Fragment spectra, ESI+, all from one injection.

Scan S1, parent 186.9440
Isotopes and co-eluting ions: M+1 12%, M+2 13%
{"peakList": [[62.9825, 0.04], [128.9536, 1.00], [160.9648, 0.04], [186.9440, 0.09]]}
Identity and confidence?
Likely inorganic or metal-containing ion. Confidence 0.80. It comes off at 23.6 min. Collision energy 35.

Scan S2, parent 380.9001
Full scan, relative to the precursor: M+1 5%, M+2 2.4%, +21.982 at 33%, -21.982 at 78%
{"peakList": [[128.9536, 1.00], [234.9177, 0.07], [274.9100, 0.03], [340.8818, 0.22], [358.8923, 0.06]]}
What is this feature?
Likely inorganic or metal-containing ion. Confidence 0.80. It comes off at 23.8 min. Collision energy 35.

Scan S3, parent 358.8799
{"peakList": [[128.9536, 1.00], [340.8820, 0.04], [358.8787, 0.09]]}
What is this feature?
Likely inorganic or metal-containing ion. Confidence 0.80. The spectrum may be mixed. It comes off at 23.8 min. Collision energy 35.

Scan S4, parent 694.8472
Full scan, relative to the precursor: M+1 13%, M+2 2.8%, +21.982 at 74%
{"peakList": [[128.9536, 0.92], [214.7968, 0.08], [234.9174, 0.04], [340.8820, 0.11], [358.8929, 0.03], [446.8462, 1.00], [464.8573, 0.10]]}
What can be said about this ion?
Likely inorganic or metal-containing ion. Confidence 0.80. It comes off at 23.9 min. Collision energy 35.

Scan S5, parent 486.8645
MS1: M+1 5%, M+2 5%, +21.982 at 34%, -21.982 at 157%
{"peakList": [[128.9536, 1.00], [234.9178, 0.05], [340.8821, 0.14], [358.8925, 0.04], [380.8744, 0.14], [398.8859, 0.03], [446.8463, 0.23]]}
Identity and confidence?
Likely inorganic or metal-containing ion. Confidence 0.80. It comes off at 23.9 min. Collision energy 35.

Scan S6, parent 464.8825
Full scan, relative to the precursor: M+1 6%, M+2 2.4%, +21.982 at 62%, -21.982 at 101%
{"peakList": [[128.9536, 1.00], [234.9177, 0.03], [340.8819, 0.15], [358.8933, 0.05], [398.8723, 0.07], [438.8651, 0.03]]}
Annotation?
Likely inorganic or metal-containing ion. Confidence 0.80. It comes off at 23.9 min. Collision energy 35.

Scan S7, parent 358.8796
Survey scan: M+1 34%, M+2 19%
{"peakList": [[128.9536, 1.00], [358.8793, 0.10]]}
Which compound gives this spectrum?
Likely inorganic or metal-containing ion. Confidence 0.80. It comes off at 23.5 min. Collision energy 35.

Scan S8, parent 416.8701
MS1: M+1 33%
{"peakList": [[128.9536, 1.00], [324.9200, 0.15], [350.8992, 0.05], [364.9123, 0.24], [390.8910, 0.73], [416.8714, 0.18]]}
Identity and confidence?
Likely inorganic or metal-containing ion. Confidence 0.80. It comes off at 23.7 min. Collision energy 35.

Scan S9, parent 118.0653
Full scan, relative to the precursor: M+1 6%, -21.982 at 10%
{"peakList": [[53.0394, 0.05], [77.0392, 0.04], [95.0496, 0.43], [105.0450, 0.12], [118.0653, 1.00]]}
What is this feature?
Ion formula probably C8H8N+. It comes off at 24.0 min. Collision energy 35.

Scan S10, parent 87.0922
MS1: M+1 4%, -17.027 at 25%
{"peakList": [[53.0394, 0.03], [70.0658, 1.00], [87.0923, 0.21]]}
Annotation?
Likely formula C4H10N2 ([M+H]+, ion C4H11N2+). Confidence 0.85. It comes off at 23.7 min. Collision energy 35.
Assigned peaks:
  70.0658 C4H8N+ (NH3 lost)
  87.0923 precursor
Chance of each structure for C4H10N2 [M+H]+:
  2-methylprop-1-ene-1,1-diamine, CC(C)=C(N)N, p=11%
  1-imino-2-methylpropan-2-amine, CC(C)(N)C=N, p=4%
  but-3-ene-1,1-diamine, C=CCC(N)N, p=4%
  2-(methylideneamino)propan-2-amine, C=NC(C)(C)N, p=4%
  pyrrolidin-3-amine, NC1CCNC1, p=3%
  other, p=74%

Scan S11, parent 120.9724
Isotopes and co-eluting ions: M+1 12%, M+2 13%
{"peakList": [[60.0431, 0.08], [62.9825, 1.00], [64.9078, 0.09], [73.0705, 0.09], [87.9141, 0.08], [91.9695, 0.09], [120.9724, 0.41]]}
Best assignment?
Likely inorganic or metal-containing ion. Confidence 0.65. It comes off at 23.9 min. Collision energy 35.

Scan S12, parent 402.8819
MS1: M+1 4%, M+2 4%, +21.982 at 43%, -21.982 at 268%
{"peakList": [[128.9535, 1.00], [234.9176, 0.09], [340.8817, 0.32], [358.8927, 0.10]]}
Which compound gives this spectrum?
Likely inorganic or metal-containing ion. Confidence 0.80. It comes off at 23.8 min. Collision energy 35.

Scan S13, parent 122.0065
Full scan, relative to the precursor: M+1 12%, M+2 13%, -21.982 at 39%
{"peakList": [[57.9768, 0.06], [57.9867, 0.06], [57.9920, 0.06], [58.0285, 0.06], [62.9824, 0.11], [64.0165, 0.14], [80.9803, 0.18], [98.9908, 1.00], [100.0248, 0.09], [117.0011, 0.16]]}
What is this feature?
Reads as magnesium adduct ion (MgC2H5NO2Na+). Confidence 0.70. It comes off at 23.9 min. Collision energy 35.

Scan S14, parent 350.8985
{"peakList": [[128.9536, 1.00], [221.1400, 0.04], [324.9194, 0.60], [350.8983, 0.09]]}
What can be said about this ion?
Likely inorganic or metal-containing ion. Confidence 0.80. It comes off at 23.7 min. Collision energy 35.

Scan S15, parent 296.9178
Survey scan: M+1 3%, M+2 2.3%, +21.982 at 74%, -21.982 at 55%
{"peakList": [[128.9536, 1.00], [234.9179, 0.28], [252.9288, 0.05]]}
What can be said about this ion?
Likely inorganic or metal-containing ion. A better scan would help confirm this. Confidence 0.78. It comes off at 23.9 min. Collision energy 35.

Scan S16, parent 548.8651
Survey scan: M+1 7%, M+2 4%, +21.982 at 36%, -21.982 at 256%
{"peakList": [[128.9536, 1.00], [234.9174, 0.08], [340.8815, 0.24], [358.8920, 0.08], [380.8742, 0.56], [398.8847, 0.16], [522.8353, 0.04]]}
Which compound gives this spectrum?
Likely inorganic or metal-containing ion. Confidence 0.80. It comes off at 23.9 min. Collision energy 35.

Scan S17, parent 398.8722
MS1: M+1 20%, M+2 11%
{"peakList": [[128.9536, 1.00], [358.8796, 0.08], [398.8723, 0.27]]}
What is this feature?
Likely inorganic or metal-containing ion. Confidence 0.80. It comes off at 23.6 min. Collision energy 35.

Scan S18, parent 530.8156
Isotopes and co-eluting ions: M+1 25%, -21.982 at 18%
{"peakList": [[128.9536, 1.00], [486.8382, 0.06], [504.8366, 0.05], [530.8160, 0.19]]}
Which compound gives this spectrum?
Likely inorganic or metal-containing ion. Confidence 0.80. It comes off at 23.7 min. Collision energy 35.

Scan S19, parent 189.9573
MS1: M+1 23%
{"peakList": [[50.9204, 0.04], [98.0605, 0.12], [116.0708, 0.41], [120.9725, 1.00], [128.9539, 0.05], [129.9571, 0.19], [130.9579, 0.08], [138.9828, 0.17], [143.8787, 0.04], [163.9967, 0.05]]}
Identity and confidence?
Likely inorganic or metal-containing ion. Confidence 0.80. It comes off at 23.6 min. Collision energy 35.

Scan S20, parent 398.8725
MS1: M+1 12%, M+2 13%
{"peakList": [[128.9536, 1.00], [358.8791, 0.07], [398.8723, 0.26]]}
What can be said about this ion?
Likely inorganic or metal-containing ion. Confidence 0.80. It comes off at 23.8 min. Collision energy 35.

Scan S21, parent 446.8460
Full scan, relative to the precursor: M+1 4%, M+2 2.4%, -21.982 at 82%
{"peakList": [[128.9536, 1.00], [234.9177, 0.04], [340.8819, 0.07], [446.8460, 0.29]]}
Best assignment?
Likely inorganic or metal-containing ion. Confidence 0.80. It comes off at 23.9 min. Collision energy 35.

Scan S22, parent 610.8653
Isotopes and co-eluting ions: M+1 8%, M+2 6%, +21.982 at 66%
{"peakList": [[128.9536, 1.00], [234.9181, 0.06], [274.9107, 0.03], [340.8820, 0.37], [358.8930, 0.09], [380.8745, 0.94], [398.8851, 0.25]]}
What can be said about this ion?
Likely inorganic or metal-containing ion. Confidence 0.80. It comes off at 23.9 min. Collision energy 35.

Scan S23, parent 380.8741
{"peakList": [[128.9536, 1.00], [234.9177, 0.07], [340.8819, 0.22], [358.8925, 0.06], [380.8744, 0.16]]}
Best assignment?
Likely inorganic or metal-containing ion. Confidence 0.80. The spectrum may be mixed. It comes off at 23.8 min. Collision energy 35.

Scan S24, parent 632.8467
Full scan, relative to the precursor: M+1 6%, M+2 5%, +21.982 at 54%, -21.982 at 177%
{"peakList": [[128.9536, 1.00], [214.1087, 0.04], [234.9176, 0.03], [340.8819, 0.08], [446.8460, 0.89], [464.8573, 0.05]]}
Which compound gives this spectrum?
Likely inorganic or metal-containing ion. Confidence 0.80. It comes off at 23.9 min. Collision energy 35.

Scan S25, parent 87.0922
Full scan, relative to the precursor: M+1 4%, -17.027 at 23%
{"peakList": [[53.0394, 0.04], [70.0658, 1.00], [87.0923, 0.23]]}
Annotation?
Likely formula C4H10N2 ([M+H]+, ion C4H11N2+). Confidence 0.87. It comes off at 23.8 min. Collision energy 35.
Assigned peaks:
  70.0658 C4H8N+ (NH3 lost)
  87.0923 precursor

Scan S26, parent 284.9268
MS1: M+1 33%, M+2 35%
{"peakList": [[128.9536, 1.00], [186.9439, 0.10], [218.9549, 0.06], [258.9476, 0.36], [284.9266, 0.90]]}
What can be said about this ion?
Likely inorganic or metal-containing ion. Confidence 0.80. It comes off at 23.9 min. Collision energy 35.

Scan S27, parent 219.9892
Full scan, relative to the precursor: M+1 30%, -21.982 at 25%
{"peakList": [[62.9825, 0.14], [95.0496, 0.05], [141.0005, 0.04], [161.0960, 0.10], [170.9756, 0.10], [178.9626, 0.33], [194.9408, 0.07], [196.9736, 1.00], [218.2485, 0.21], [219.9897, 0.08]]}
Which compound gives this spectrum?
Likely inorganic or metal-containing ion. Confidence 0.80. It comes off at 23.7 min. Collision energy 35.

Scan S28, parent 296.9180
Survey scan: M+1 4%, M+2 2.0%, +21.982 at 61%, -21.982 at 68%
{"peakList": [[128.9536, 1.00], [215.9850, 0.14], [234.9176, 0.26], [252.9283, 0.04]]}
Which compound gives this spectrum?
Likely inorganic or metal-containing ion. A better scan would help confirm this. Confidence 0.78. It comes off at 23.7 min. Collision energy 35.

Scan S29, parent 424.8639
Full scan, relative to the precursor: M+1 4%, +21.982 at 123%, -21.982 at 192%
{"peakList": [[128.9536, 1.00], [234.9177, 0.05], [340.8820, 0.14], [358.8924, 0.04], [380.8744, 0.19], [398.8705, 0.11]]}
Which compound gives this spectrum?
Likely inorganic or metal-containing ion. Confidence 0.80. It comes off at 23.9 min. Collision energy 35.

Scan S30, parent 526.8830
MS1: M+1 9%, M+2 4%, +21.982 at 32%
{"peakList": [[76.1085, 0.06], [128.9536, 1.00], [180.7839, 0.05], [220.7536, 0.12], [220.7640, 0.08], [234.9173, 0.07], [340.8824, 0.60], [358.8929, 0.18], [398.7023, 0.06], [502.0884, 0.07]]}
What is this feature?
Likely inorganic or metal-containing ion. Confidence 0.80. It comes off at 23.8 min. Collision energy 35.

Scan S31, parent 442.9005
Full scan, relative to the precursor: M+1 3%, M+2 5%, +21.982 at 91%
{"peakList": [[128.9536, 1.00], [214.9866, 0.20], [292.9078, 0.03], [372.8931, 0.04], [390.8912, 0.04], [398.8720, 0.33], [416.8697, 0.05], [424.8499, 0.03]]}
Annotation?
Likely inorganic or metal-containing ion. Confidence 0.80. It comes off at 23.8 min. Collision energy 35.

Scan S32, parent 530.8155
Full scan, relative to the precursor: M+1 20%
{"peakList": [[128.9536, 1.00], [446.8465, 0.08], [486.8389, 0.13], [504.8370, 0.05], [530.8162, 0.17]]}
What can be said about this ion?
Likely inorganic or metal-containing ion. Confidence 0.80. It comes off at 23.9 min. Collision energy 35.

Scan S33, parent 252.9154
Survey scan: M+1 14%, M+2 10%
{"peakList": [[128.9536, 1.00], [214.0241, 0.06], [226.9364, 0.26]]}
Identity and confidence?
Likely inorganic or metal-containing ion. Confidence 0.65. It comes off at 23.6 min. Collision energy 35.

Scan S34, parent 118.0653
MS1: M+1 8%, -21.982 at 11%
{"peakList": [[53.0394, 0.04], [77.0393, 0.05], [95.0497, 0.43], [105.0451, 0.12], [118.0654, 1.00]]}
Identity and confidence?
Ion formula probably C8H8N+. It comes off at 23.6 min. Collision energy 35.

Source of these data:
Acquired on: Q Exactive
Study design: Stable-isotope probing of natural marine microbial communities from Puget Sound seawater spiked with 13C7,15N-labelled homarine. Particulate samples were collected over a time course (0 to 96 hours) to track homarine degradation products, with unamended seawater as control.
Sample: time: 6 hours; dose: 90 nM; latitude and longitude as deposited: 48.15 N, 123.01 W; material: marine particulate matter on filter; method: HILIC positive mode DDA; treatment: 13C7,15N-labelled homarine; setting: Puget Sound seawater, 8 m depth, summer
Project: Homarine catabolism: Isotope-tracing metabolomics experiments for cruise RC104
